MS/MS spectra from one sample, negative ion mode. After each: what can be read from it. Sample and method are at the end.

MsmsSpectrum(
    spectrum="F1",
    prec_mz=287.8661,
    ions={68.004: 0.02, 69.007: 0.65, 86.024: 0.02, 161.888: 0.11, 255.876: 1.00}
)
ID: Likely inorganic or metal-containing ion. (p = 0.80). Elutes at 1998 s. Collision energy 21.5.

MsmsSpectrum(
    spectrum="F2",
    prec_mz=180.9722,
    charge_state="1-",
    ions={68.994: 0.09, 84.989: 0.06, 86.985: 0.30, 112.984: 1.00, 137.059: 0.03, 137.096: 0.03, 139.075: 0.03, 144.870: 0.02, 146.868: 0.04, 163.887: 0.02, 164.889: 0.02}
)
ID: Likely inorganic or metal-containing ion. (p = 0.80). Elutes at 1999 s. Collision energy 21.5.

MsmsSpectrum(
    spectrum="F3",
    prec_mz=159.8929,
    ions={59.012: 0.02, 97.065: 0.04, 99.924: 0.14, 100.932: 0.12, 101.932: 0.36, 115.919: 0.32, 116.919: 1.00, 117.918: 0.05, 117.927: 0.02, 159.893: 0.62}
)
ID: Likely inorganic or metal-containing ion. (p = 0.80) The spectrum may be mixed. Elutes at 2000 s. Collision energy 21.5.

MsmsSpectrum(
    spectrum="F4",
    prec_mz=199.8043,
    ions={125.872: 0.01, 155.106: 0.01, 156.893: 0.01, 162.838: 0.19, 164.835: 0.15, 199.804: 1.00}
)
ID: Likely inorganic or metal-containing ion. This scan alone may not settle the call. (p = 0.78). Elutes at 1999 s. Collision energy 21.5.

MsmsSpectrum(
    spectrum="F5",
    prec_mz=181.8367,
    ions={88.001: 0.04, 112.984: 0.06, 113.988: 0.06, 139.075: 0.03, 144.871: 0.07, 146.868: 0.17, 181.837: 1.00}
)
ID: Likely inorganic or metal-containing ion. (p = 0.80). Elutes at 2000 s. Collision energy 21.5.

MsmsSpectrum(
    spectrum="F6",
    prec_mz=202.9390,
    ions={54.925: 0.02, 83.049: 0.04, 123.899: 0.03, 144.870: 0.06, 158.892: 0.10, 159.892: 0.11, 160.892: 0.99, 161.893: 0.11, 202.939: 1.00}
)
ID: Likely inorganic or metal-containing ion. (p = 0.80). Elutes at 1998 s. Collision energy 21.5.

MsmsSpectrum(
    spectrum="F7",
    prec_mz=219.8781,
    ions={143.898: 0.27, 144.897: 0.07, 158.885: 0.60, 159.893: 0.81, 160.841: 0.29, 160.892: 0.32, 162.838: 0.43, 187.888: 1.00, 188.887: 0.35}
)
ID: Likely inorganic or metal-containing ion. (p = 0.80). Elutes at 1999 s. Collision energy 21.5.

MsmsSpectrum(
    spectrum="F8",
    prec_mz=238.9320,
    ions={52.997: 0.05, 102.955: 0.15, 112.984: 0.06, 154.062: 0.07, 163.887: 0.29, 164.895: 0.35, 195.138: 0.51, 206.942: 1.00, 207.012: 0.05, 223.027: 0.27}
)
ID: Likely inorganic or metal-containing ion. (p = 0.80) The spectrum may be mixed. Elutes at 1998 s. Collision energy 21.5.

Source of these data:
Source: Solanum lycopersicum
MS platform: Thermo Q Exactive Plus Orbitrap
Treatment: hypoxia (48 h waterlogging)
Extract: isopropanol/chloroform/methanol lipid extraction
Material: roots
Method: C30 reversed phase, negative mode
Strain: Moneymaker
Dataset: Hypoxia-driven dynamics of tomato root lipidome
Accession: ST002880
